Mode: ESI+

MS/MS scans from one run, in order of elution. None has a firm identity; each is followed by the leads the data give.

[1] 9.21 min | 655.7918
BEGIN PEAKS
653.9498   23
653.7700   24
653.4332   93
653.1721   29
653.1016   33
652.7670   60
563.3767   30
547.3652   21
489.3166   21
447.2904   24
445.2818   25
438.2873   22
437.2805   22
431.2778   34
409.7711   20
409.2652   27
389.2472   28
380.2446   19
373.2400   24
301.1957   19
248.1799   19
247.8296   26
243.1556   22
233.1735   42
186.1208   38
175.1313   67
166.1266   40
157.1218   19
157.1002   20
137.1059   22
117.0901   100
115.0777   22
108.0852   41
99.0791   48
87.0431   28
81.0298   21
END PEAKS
Fragments with one fitting formula: 157.1218 C9H17O2+, 157.1002 C12H13+.

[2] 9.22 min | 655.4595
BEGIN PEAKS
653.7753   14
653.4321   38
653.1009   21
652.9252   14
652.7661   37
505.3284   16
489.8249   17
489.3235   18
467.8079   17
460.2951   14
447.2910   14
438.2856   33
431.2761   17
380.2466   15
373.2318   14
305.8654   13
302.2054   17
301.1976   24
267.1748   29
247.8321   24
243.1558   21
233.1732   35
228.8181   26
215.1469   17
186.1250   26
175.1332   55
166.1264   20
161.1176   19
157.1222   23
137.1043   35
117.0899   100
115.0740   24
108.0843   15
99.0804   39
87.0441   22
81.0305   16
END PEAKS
Fragments with one fitting formula: 161.1176 C8H17O3+, 157.1222 C9H17O2+, 99.0804 C6H11O+, 87.0441 C4H7O2+.

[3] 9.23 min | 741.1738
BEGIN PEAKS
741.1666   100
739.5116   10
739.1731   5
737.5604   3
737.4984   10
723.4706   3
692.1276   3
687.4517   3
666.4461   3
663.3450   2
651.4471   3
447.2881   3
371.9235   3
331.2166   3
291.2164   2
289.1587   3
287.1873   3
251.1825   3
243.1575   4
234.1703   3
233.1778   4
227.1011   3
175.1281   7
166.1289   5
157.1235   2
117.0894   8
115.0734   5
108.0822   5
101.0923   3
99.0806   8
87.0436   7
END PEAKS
Fragments with one fitting formula: 99.0806 C6H11O+, 87.0436 C4H7O2+.
